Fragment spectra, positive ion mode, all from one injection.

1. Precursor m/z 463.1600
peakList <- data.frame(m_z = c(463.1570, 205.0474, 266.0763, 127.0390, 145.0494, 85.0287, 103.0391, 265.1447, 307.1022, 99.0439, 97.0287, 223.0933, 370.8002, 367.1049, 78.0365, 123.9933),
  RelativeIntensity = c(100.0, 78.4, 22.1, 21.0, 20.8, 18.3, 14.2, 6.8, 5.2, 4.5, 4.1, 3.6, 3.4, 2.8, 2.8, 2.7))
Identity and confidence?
Tentatively COc1cc(C(O)C(CO)Oc2c(OC)cc(C(O)C(O)CO)cc2OC)ccc1O (C21H28O10, [M+Na]+). This scan alone may not settle the call. Estimated probability 0.54. Elutes at 1.6 min.
Annotated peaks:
- 85.0287: C4H5O2+
- 97.0287: C5H5O2+
- 99.0439: C5H7O2+
- 103.0391: C4H7O3+
- 127.0390: C6H7O3+
- 145.0494: C6H9O4+
- 205.0474: C9H10NaO4+
- 223.0933: C10H16NaO4+
- 265.1447: C15H21O4+
- 266.0763: C11H15NaO6+•
- 307.1022: C12H19O9+
- 463.1570: precursor
Chance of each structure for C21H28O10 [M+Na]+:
- COc1cc(C(O)C(CO)Oc2c(OC)cc(C(O)C(O)CO)cc2OC)ccc1O, p=54%
- not listed, p=46%

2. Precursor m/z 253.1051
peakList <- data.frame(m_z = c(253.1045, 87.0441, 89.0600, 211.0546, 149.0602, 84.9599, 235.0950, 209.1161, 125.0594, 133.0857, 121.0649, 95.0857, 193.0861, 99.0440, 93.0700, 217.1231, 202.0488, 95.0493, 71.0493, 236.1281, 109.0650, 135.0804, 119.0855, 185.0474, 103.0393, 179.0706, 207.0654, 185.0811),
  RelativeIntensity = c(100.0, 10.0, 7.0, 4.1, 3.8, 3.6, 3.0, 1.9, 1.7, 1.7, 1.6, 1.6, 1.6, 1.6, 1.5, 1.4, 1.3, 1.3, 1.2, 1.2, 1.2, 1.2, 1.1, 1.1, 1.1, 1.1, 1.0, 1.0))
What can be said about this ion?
Best ion formula, uncertain: C11H18NaO5+. Estimated probability 0.63. Elutes at 1.6 min.
Annotated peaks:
- 71.0493: C4H7O+
- 87.0441: C4H7O2+
- 89.0600: C4H9O2+
- 93.0700: C7H9+
- 95.0493: C6H7O+
- 95.0857: C7H11+
- 99.0440: C5H7O2+
- 103.0393: C4H7O3+
- 109.0650: C7H9O+
- 119.0855: C9H11+
- 121.0649: C8H9O+
- 125.0594: C7H9O2+
- 133.0857: C6H13O3+
- 135.0804: C9H11O+
- 149.0602: C9H9O2+
- 179.0706: C10H11O3+ (loss of CH7NaO2)
- 185.0811: C9H13O4+ (loss of C2H5NaO)
- 193.0861: C11H13O3+ (loss of H5NaO2)
- 209.1161: C10H18NaO3+ (loss of CO2)
- 235.0950: C11H16NaO4+ (loss of H2O)
- 253.1045: precursor

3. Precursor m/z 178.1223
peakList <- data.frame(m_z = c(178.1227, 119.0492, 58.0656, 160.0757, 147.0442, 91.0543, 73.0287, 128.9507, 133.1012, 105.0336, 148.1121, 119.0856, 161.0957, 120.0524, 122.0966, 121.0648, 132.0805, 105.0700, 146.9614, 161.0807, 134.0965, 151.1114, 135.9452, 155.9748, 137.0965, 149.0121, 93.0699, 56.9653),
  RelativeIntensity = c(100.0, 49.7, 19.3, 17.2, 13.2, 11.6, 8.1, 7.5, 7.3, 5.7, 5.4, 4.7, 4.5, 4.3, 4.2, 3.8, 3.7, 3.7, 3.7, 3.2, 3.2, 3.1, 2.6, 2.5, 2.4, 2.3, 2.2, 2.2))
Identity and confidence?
C11H16NO+; most likely C11H16NO as [M]+. No structure assigned. Estimated probability 0.74. Elutes at 1.6 min.
Annotated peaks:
- 58.0656: C3H8N+
- 91.0543: C7H7+ (loss of C4H9NO)
- 93.0699: C7H9+ (loss of C4H7NO)
- 105.0336: C7H5O+ (loss of C4H11N)
- 105.0700: C8H9+ (loss of C3H7NO)
- 119.0492: C8H7O+ (loss of C3H9N)
- 119.0856: C9H11+ (loss of C2H5NO)
- 121.0648: C8H9O+ (loss of C3H7N)
- 122.0966: C8H12N+ (loss of C3H4O)
- 132.0805: C9H10N+ (loss of C2H6O)
- 133.1012: C10H13+ (loss of CH3NO)
- 134.0965: C9H12N+ (loss of C2H4O)
- 137.0965: C9H13O+ (loss of C2H3N)
- 148.1121: C10H14N+ (loss of CH2O)
- 151.1114: C10H15O+ (loss of HCN)
- 161.0957: C11H13O+ (loss of NH3)
- 178.1227: precursor
Chance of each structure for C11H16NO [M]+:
- (2-formylphenyl)methyl-trimethylazanium, C[N+](C)(C)Cc1ccccc1C=O, p=19%
- (3-formylphenyl)methyl-trimethylazanium, C[N+](C)(C)Cc1cccc(C=O)c1, p=5%
- trimethyl(phenacyl)azanium, C[N+](C)(C)CC(=O)c1ccccc1, p=3%
- not listed, p=73%

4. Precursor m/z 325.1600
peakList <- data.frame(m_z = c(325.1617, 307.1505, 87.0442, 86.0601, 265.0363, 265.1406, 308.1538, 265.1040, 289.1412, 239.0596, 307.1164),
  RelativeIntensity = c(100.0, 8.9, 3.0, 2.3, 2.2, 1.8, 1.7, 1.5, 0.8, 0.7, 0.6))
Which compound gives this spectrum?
C15H26NaO6+; most likely C15H26O6 as [M+Na]+. No structure assigned. Estimated probability 0.77. Elutes at 1.6 min.
Annotated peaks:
- 87.0442: C4H7O2+
- 265.1040: C12H18NaO5+ (loss of C3H8O)
- 265.1406: C13H22NaO4+ (loss of C2H4O2)
- 307.1505: C15H24NaO5+ (loss of H2O)
- 325.1617: precursor

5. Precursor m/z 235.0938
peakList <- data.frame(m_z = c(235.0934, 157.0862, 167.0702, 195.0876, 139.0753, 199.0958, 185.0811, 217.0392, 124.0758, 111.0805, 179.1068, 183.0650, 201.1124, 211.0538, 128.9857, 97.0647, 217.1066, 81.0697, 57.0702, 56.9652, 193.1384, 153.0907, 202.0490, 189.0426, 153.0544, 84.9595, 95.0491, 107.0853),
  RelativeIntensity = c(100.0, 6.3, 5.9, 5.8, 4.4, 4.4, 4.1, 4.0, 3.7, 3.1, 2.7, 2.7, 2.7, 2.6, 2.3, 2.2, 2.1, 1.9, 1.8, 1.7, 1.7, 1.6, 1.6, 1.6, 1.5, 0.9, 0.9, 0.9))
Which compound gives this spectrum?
Low-mass fragments fit 107.0853 C8H11+, 81.0697 C6H9+, 57.0702 C4H9+. No confident formula. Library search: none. Elutes at 1.6 min.

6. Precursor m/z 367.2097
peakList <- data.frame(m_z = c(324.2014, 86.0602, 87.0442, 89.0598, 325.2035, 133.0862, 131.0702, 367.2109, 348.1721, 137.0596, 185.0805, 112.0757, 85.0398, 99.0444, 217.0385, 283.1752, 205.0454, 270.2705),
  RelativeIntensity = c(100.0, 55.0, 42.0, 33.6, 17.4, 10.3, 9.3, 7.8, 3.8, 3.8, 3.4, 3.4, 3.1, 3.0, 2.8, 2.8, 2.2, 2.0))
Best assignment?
Low-mass fragments fit 89.0598 C4H9O2+, 87.0442 C4H7O2+, 86.0602 C4H8NO+. No confident formula. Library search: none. Elutes at 1.6 min.

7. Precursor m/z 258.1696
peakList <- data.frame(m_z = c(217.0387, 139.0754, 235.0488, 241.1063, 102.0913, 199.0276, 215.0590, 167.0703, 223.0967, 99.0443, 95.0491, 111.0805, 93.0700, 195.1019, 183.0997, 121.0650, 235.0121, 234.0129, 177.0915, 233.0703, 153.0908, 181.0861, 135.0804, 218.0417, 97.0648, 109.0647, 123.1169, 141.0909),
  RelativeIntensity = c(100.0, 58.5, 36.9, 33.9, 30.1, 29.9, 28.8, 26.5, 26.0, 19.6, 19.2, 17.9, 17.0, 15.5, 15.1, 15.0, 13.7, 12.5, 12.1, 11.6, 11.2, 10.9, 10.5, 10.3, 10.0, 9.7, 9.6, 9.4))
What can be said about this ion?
Best ion formula, uncertain: C13H24NO4+. This scan alone may not settle the call. Elutes at 1.6 min.

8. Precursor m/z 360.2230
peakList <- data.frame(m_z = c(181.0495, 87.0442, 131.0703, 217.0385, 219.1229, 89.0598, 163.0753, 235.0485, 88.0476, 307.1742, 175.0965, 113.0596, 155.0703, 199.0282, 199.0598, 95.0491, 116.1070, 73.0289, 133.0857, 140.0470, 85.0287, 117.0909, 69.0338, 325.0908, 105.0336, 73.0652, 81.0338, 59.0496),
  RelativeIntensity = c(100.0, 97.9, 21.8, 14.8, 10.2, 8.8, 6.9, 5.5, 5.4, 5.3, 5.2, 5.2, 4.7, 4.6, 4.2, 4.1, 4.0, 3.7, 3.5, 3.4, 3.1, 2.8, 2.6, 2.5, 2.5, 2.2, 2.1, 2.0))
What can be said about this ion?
Best ion formula, uncertain: C14H34NO9+. Estimated probability 0.58. Elutes at 1.6 min.
Annotated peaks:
- 87.0442: C4H7O2+
- 89.0598: C4H9O2+
- 95.0491: C6H7O+
- 113.0596: C6H9O2+
- 131.0703: C6H11O3+
- 155.0703: C8H11O3+
- 163.0753: C10H11O2+
- 175.0965: C8H15O4+
- 181.0495: C9H9O4+
- 307.1742: C14H27O7+ (loss of 2 H2O + NH3)

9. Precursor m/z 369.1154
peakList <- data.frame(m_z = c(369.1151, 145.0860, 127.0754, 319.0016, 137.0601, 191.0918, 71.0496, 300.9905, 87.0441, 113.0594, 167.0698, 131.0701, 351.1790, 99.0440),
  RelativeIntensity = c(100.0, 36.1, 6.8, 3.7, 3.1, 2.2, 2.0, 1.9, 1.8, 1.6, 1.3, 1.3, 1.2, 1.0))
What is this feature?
C15H22NaO9+; most likely C15H22O9 as [M+Na]+. No structure assigned. This scan alone may not settle the call. Estimated probability 0.72. Elutes at 1.7 min.
Annotated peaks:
- 71.0496: C4H7O+
- 87.0441: C4H7O2+
- 113.0594: C6H9O2+
- 127.0754: C7H11O2+
- 137.0601: C8H9O2+
- 145.0860: C7H13O3+
- 191.0918: C8H15O5+
- 369.1151: precursor

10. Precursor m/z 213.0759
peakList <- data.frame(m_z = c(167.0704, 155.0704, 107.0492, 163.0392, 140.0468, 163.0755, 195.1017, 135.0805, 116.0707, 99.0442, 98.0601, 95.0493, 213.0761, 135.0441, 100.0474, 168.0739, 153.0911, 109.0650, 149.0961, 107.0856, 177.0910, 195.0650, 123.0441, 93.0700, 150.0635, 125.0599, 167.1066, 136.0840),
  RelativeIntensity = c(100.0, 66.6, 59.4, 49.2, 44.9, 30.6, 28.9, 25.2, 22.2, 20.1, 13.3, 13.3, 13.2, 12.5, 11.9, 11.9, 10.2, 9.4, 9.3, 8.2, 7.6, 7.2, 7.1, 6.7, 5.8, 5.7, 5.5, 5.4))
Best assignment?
Tentatively Danielone, COc1cc(C(=O)CO)cc(OC)c1O (C10H12O5, [M+H]+). Estimated probability 0.66. Elutes at 1.7 min.
Annotated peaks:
- 93.0700: C7H9+
- 95.0493: C6H7O+
- 99.0442: C5H7O2+
- 107.0492: C7H7O+
- 107.0856: C8H11+
- 109.0650: C7H9O+
- 123.0441: C7H7O2+ (loss of C3H6O3)
- 125.0599: C7H9O2+ (loss of C3H4O3)
- 135.0441: C8H7O2+ (loss of C2H6O3)
- 135.0805: C9H11O+ (loss of CH2O4)
- 140.0468: C7H8O3+•
- 155.0704: C8H11O3+ (loss of C2H2O2)
- 163.0392: C9H7O3+ (loss of CH6O2)
- 167.0704: C9H11O3+ (loss of CH2O2)
- 195.0650: C10H11O4+ (loss of H2O)
- 213.0761: precursor
Chance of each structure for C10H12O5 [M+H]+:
- Danielone, COc1cc(C(=O)CO)cc(OC)c1O, p=66%
- not listed, p=34%

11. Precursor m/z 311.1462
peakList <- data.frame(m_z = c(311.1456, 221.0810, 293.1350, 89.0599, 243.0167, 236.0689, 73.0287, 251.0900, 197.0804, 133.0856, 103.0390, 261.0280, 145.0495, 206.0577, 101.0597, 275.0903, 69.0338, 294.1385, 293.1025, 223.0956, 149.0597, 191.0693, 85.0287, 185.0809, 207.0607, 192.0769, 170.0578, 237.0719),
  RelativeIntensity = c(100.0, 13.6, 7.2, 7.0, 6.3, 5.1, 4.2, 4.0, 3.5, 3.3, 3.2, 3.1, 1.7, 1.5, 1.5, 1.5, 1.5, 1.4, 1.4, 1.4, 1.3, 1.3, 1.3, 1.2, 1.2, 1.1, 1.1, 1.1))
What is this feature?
Best ion formula, uncertain: C14H24NaO6+. Estimated probability 0.64. Elutes at 1.7 min.
Annotated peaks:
- 69.0338: C4H5O+
- 73.0287: C3H5O2+
- 85.0287: C4H5O2+
- 89.0599: C4H9O2+
- 101.0597: C5H9O2+
- 103.0390: C4H7O3+
- 133.0856: C6H13O3+
- 145.0495: C6H9O4+
- 149.0597: C9H9O2+
- 185.0809: C9H13O4+
- 191.0693: C11H11O3+
- 197.0804: C10H13O4+
- 251.0900: C11H16NaO5+ (loss of C3H8O)
- 293.1350: C14H22NaO5+ (loss of H2O)
- 311.1456: precursor

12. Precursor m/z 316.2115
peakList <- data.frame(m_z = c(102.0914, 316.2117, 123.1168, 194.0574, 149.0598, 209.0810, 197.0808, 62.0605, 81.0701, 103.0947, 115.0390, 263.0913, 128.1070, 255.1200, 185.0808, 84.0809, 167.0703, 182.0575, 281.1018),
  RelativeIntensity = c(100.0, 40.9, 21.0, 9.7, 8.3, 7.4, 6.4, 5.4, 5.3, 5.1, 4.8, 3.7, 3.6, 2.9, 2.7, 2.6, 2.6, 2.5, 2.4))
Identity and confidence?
C16H30NO5+; most likely C16H29NO5 as [M+H]+. No structure assigned. This scan alone may not settle the call. Estimated probability 0.91. Elutes at 1.7 min.
Annotated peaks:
- 62.0605: C2H8NO+
- 81.0701: C6H9+
- 102.0914: C5H12NO+
- 115.0390: C5H7O3+
- 123.1168: C9H15+
- 149.0598: C9H9O2+
- 316.2117: precursor
Chance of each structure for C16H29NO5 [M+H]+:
- COC(=O)CCC(=O)OCCN1C(C)(C)CC(O)CC1(C)C, p=40%
- C=C(CC(=O)OC)OOCCN1C(C)(C)CC(O)CC1(C)C, p=4%
- not listed, p=56%

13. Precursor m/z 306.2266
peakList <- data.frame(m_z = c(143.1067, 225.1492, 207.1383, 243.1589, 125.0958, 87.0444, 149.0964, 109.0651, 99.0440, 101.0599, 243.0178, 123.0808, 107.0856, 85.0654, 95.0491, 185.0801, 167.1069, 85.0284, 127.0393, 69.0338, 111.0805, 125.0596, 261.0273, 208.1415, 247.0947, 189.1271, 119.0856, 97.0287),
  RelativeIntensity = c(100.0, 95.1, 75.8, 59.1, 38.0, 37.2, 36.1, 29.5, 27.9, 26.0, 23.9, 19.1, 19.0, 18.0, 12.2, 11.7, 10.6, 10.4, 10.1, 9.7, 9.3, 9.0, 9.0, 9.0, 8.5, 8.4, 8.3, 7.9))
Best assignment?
C15H32NO5+; most likely C15H28O5 as [M+NH4]+. No structure assigned. Estimated probability 0.74. Elutes at 1.7 min.
Annotated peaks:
- 69.0338: C4H5O+
- 85.0284: C4H5O2+
- 85.0654: C5H9O+
- 87.0444: C4H7O2+
- 95.0491: C6H7O+
- 97.0287: C5H5O2+
- 99.0440: C5H7O2+
- 101.0599: C5H9O2+
- 107.0856: C8H11+
- 109.0651: C7H9O+
- 111.0805: C7H11O+
- 119.0856: C9H11+
- 123.0808: C8H11O+
- 125.0596: C7H9O2+
- 125.0958: C8H13O+
- 127.0393: C6H7O3+
- 143.1067: C8H15O2+
- 149.0964: C10H13O+
- 167.1069: C10H15O2+
- 189.1271: C13H17O+
- 207.1383: C13H19O2+ (loss of C2H13NO3)
- 225.1492: C13H21O3+ (loss of C2H11NO2)
- 243.1589: C13H23O4+ (loss of C2H9NO)

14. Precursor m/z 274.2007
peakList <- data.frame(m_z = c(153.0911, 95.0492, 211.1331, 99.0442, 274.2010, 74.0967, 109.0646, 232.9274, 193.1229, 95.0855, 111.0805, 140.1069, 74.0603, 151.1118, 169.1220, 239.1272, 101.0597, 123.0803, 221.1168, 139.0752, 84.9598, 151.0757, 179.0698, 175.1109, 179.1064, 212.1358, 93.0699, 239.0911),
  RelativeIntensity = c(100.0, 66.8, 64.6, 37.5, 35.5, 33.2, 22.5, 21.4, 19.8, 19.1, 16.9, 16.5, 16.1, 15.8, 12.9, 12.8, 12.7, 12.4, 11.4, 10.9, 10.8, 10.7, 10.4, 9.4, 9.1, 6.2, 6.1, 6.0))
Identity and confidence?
Best ion formula, uncertain: C14H28NO4+. Estimated probability 0.69. Elutes at 1.7 min.
Annotated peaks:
- 93.0699: C7H9+
- 95.0492: C6H7O+
- 95.0855: C7H11+
- 99.0442: C5H7O2+
- 101.0597: C5H9O2+
- 109.0646: C7H9O+
- 111.0805: C7H11O+
- 123.0803: C8H11O+
- 139.0752: C8H11O2+
- 169.1220: C10H17O2+
- 175.1109: C12H15O+ (loss of C2H13NO3)
- 179.1064: C11H15O2+ (loss of C3H13NO2)
- 193.1229: C12H17O2+ (loss of C2H11NO2)
- 211.1331: C12H19O3+ (loss of C2H9NO)
- 274.2010: precursor

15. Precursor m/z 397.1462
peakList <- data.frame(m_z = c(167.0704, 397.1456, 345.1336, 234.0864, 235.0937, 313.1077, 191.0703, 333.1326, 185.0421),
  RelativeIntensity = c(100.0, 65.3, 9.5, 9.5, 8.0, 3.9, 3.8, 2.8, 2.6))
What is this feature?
Tentatively Dihydrosyringin, COc1cc(CCCO)cc(OC)c1OC1OC(CO)C(O)C(O)C1O or a related isomer (C17H26O9, [M+Na]+). Estimated probability 0.51. Elutes at 1.7 min.
Annotated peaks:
- 167.0704: C9H11O3+
- 235.0937: C11H16NaO4+
- 397.1456: precursor
Chance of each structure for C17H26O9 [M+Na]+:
- Dihydrosyringin, COc1cc(CCCO)cc(OC)c1OC1OC(CO)C(O)C(O)C1O, p=41%
- not listed, p=59%

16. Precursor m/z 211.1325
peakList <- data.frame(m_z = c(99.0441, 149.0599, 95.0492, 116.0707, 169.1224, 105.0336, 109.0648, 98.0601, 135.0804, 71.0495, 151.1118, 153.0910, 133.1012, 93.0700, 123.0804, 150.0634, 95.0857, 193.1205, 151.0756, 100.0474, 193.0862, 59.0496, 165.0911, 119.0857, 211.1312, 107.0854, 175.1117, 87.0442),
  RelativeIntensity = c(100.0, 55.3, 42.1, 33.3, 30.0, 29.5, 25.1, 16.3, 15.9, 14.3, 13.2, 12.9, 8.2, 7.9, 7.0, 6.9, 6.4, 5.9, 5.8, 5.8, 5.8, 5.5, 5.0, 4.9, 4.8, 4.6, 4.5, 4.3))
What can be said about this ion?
C12H19O3+; most likely C12H18O3 as [M+H]+. No structure assigned. Estimated probability 0.86. Elutes at 1.7 min.
Annotated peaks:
- 59.0496: C3H7O+
- 71.0495: C4H7O+
- 87.0442: C4H7O2+
- 93.0700: C7H9+
- 95.0492: C6H7O+
- 95.0857: C7H11+
- 99.0441: C5H7O2+
- 105.0336: C7H5O+
- 107.0854: C8H11+
- 109.0648: C7H9O+
- 119.0857: C9H11+ (loss of C3H8O3)
- 123.0804: C8H11O+ (loss of C4H8O2)
- 133.1012: C10H13+ (loss of C2H6O3)
- 135.0804: C9H11O+ (loss of C3H8O2)
- 149.0599: C9H9O2+ (loss of C3H10O)
- 151.0756: C9H11O2+ (loss of C3H8O)
- 151.1118: C10H15O+ (loss of C2H4O2)
- 153.0910: C9H13O2+ (loss of C3H6O)
- 165.0911: C10H13O2+ (loss of C2H6O)
- 169.1224: C10H17O2+ (loss of C2H2O)
- 175.1117: C12H15O+ (loss of 2 H2O)
- 211.1312: precursor

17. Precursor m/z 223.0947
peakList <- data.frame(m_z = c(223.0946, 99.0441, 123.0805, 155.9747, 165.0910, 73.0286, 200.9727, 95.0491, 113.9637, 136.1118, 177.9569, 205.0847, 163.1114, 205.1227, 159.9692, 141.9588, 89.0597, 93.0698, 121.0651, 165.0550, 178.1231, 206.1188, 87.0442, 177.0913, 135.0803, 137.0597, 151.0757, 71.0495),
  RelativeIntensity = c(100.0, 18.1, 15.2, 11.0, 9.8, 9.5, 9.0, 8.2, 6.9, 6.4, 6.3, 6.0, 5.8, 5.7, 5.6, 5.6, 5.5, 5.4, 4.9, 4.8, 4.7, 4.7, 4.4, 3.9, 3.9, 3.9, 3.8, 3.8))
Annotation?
C10H16NaO4+; most likely C10H16O4 as [M+Na]+. No structure assigned. This scan alone may not settle the call. Estimated probability 0.84. Elutes at 1.7 min.
Annotated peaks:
- 71.0495: C4H7O+
- 73.0286: C3H5O2+
- 87.0442: C4H7O2+
- 89.0597: C4H9O2+
- 93.0698: C7H9+
- 95.0491: C6H7O+
- 99.0441: C5H7O2+
- 121.0651: C8H9O+
- 123.0805: C8H11O+
- 135.0803: C9H11O+ (loss of CH5NaO3)
- 137.0597: C8H9O2+ (loss of C2H7NaO2)
- 151.0757: C9H11O2+ (loss of CH5NaO2)
- 165.0910: C10H13O2+ (loss of H3NaO2)
- 205.0847: C10H14NaO3+ (loss of H2O)
- 223.0946: precursor

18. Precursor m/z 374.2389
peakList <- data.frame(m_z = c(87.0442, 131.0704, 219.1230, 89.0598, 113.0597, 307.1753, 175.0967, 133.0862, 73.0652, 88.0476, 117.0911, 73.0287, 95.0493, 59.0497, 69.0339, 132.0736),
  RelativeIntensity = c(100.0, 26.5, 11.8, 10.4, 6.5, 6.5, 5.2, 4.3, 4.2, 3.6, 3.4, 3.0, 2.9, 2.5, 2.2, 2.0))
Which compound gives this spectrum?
Best ion formula, uncertain: C15H36NO9+. Estimated probability 0.66. Elutes at 1.8 min.
Annotated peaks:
- 73.0652: C4H9O+
- 87.0442: C4H7O2+
- 89.0598: C4H9O2+
- 113.0597: C6H9O2+
- 131.0704: C6H11O3+
- 133.0862: C6H13O3+
- 175.0967: C8H15O4+
- 307.1753: C14H27O7+ (loss of CH9NO2)
Chance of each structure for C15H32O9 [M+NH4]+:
- COC(O)COCCOCCOCCOCCOCCOCCO, p=41%
- not listed, p=59%

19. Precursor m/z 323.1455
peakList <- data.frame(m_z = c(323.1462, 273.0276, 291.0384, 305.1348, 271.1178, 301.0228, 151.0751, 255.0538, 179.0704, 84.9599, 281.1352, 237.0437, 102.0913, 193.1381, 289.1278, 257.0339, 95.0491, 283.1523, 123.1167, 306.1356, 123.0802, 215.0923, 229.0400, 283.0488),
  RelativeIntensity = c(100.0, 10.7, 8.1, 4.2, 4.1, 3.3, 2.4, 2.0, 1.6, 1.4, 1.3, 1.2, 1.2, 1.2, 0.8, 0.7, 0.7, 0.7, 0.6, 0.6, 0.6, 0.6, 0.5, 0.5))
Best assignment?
Best ion formula, uncertain: C15H24NaO6+. Elutes at 1.8 min.

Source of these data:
Source: Homo sapiens
Mass spectrometer: Q Exactive
Method: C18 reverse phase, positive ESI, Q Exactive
Material: oral cavity swab
Extract: ethanol-water (9:1)
Time: day 4
Tags: SEED, untargeted metabolomics, fecal
Repository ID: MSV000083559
